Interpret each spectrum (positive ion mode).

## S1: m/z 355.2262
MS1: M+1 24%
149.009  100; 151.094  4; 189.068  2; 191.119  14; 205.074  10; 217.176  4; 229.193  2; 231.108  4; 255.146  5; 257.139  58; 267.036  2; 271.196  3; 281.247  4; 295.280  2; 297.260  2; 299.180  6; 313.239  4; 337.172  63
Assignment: Best ion formula, uncertain: C23H31O3+. This ion alone may not settle the call. Some main peaks are unassigned, so the spectrum may be mixed. RT = 83.6 min Collision energy 35.

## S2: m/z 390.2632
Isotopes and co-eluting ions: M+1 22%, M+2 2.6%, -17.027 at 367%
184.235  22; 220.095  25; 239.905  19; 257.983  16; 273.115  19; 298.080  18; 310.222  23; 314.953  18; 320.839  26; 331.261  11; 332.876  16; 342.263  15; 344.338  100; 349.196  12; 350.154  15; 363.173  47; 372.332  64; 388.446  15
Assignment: Best ion formula, uncertain: C23H36NO4+. This ion alone may not settle the call. Some main peaks are unassigned, so the spectrum may be mixed. RT = 83.6 min Collision energy 35.

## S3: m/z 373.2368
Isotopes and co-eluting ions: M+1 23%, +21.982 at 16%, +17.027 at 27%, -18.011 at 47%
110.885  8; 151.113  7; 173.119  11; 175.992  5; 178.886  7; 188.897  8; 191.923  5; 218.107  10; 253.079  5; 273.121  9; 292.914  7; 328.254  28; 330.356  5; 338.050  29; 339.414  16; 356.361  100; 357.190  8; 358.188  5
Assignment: Best ion formula, uncertain: C23H33O4+. This scan alone may not settle the call. Some main peaks are unassigned, so the spectrum may be mixed. RT = 83.6 min Collision energy 35.

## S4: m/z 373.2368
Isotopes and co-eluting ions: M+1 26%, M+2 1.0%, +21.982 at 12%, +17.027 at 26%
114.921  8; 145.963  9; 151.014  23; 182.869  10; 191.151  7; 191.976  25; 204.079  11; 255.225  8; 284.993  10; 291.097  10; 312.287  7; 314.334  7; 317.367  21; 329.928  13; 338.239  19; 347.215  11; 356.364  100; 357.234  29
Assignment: Best ion formula, uncertain: C23H33O4+. This scan alone may not settle the call. Some main peaks are unassigned, so the spectrum may be mixed. RT = 83.6 min Collision energy 35.

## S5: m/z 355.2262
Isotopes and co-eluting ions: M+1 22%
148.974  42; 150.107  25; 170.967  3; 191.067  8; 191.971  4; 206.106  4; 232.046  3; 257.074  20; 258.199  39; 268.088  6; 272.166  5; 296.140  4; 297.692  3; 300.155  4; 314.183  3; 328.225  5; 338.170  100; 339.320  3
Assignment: Best ion formula, uncertain: C23H31O3+. This ion alone may not settle the call. Some main peaks are unassigned, so the spectrum may be mixed. RT = 83.6 min Collision energy 35.

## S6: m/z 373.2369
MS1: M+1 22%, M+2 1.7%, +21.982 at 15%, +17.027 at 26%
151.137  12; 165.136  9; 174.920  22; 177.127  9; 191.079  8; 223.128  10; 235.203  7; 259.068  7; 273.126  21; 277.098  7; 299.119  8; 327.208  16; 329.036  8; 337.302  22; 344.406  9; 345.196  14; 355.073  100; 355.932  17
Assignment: Best ion formula, uncertain: C23H33O4+. This scan alone may not settle the call. Some main peaks are unassigned, so the spectrum may be mixed. RT = 83.7 min Collision energy 35.

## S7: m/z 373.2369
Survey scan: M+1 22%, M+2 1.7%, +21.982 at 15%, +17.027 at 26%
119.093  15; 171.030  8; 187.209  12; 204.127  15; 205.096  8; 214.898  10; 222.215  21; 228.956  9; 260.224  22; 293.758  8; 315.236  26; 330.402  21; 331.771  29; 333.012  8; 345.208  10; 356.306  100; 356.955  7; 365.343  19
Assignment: Best ion formula, uncertain: C23H33O4+. This scan alone may not settle the call. Some main peaks are unassigned, so the spectrum may be mixed. RT = 83.7 min Collision energy 35.

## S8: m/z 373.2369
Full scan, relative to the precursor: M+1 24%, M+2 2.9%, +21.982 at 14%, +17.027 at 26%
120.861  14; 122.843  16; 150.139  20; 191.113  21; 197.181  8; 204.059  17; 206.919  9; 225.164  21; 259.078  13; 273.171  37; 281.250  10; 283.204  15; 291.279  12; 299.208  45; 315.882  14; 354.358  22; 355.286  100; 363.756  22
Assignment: Best ion formula, uncertain: C23H33O4+. Some main peaks are unassigned, so the spectrum may be mixed. RT = 83.7 min Collision energy 35.

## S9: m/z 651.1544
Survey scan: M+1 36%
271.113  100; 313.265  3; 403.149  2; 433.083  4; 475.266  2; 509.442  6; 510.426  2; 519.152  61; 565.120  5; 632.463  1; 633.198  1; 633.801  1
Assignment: Formula candidates: C21H37N2O17P2+ (75% of fragment height). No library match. RT = 83.7 min Collision energy 35.

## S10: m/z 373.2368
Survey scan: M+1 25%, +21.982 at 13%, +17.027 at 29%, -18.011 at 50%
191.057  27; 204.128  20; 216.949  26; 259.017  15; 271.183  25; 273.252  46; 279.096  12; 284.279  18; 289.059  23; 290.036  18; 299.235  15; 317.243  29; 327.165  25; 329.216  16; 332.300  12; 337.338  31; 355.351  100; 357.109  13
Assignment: Best ion formula, uncertain: C23H33O4+. This scan alone may not settle the call. Some main peaks are unassigned, so the spectrum may be mixed. RT = 83.7 min Collision energy 35.

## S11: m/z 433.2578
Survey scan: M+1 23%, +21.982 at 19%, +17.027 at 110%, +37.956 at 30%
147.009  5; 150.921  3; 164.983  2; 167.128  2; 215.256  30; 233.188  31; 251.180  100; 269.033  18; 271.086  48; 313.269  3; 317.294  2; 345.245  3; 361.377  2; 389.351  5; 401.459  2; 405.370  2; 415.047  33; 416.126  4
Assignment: Best ion formula, uncertain: C25H37O6+. RT = 83.7 min Collision energy 35.

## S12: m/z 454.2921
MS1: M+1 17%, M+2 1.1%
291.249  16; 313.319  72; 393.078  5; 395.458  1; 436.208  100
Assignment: Best ion formula, uncertain: C21H45NO7P+. This scan alone may not settle the call. Some main peaks are unassigned, so the spectrum may be mixed. RT = 83.9 min Collision energy 35.

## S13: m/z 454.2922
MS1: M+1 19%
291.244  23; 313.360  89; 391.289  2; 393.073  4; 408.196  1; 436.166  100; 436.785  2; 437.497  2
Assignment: Best ion formula, uncertain: C21H45NO7P+. Some main peaks are unassigned, so the spectrum may be mixed. RT = 83.9 min Collision energy 35.

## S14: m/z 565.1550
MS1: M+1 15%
271.054  100; 366.899  1; 403.060  4; 433.061  43 [C16H17O14+]; 504.989  1; 546.552  2; 547.521  1
Assignment: Best ion formula, uncertain: C26H29O14+. RT = 84.3 min Collision energy 35.
Ranked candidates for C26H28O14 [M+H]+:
  Apiin, O=c1cc(-c2ccc(O)cc2)oc2cc(OC3OC(CO)C(O)C(O)C3OC3OCC(O)(CO)C3O)cc(O)c12: 30%
  not listed: 70%

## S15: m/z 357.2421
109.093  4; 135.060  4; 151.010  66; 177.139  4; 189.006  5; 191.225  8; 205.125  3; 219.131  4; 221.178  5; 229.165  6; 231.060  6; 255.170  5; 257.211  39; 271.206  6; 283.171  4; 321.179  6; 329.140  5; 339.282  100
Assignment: Best ion formula, uncertain: C23H33O3+. Some main peaks are unassigned, so the spectrum may be mixed. The spectrum may be mixed. RT = 84.3 min Collision energy 35.

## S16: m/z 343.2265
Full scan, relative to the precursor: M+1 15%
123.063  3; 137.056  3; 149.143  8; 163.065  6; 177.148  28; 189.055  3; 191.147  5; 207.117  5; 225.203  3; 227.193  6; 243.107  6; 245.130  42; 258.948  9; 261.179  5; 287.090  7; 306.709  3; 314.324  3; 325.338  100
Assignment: Best ion formula, uncertain: C22H31O3+. This scan alone may not settle the call. Some main peaks are unassigned, so the spectrum may be mixed. RT = 84.4 min Collision energy 35.

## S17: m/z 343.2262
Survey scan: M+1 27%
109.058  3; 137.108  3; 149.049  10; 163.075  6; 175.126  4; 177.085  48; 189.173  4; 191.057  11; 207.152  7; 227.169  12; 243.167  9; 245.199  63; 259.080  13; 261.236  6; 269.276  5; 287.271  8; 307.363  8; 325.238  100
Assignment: Best ion formula, uncertain: C22H31O3+. This scan alone may not settle the call. Some main peaks are unassigned, so the spectrum may be mixed. RT = 84.4 min Collision energy 35.

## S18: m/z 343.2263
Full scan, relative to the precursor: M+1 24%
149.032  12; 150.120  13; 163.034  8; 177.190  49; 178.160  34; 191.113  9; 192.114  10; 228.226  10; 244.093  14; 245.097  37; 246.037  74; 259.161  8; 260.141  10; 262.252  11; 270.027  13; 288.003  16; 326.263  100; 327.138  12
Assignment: Best ion formula, uncertain: C22H31O3+. This scan alone may not settle the call. Some main peaks are unassigned, so the spectrum may be mixed. RT = 84.5 min Collision energy 35.

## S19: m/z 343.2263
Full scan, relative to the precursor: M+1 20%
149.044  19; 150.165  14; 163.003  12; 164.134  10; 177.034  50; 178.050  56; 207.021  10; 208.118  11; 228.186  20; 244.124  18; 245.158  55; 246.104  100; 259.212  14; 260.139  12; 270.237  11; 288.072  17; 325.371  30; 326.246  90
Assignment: Best ion formula, uncertain: C22H31O3+. This scan alone may not settle the call. Some main peaks are unassigned, so the spectrum may be mixed. RT = 84.5 min Collision energy 35.

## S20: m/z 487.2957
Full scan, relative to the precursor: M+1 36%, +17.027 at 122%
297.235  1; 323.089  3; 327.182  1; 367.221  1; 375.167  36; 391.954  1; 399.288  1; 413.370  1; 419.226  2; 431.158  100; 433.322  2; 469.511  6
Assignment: Best ion formula, uncertain: C29H44O4P+. This scan alone may not settle the call. Some main peaks are unassigned, so the spectrum may be mixed. RT = 84.5 min Collision energy 35.

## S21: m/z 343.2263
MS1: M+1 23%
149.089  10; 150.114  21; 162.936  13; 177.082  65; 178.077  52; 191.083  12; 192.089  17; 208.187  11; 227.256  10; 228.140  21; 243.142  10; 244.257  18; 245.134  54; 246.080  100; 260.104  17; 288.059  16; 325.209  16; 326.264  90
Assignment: Best ion formula, uncertain: C22H31O3+. This scan alone may not settle the call. Some main peaks are unassigned, so the spectrum may be mixed. RT = 84.5 min Collision energy 35.

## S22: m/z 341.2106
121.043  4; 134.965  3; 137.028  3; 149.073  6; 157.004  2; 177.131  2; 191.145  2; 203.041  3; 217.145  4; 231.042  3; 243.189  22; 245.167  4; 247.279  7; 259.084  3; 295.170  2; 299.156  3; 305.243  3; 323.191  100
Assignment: Best ion formula, uncertain: C22H29O3+. This scan alone may not settle the call. Some main peaks are unassigned, so the spectrum may be mixed. The spectrum may be mixed. RT = 84.6 min Collision energy 35.

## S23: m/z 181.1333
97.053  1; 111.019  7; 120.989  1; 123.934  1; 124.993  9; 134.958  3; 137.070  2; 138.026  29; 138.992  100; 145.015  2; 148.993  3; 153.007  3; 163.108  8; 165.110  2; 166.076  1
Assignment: No confident formula. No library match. The spectrum may be mixed. RT = 84.6 min Collision energy 35.

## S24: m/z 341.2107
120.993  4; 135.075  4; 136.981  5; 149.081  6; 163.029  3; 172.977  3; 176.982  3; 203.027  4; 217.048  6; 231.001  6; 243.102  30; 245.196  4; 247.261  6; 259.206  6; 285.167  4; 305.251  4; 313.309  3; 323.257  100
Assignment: Best ion formula, uncertain: C22H29O3+. This scan alone may not settle the call. Some main peaks are unassigned, so the spectrum may be mixed. The spectrum may be mixed. RT = 84.6 min Collision energy 35.

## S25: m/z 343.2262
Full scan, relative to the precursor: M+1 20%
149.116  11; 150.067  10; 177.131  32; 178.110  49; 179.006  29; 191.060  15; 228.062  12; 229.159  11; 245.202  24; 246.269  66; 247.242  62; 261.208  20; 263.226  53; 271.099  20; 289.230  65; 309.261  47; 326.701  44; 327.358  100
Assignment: Best ion formula, uncertain: C22H31O3+. Some main peaks are unassigned, so the spectrum may be mixed. RT = 84.6 min Collision energy 35.

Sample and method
Listed for the study as a whole: Petroselinum crispum, blank sample
MS platform: LTQ-FT (Thermo Fisher Scientific)
Sample: cultivar: Paramount; organism: Petroselinum crispum; tissue: shoot
Dataset: LC-MS analysis of parsley
Repository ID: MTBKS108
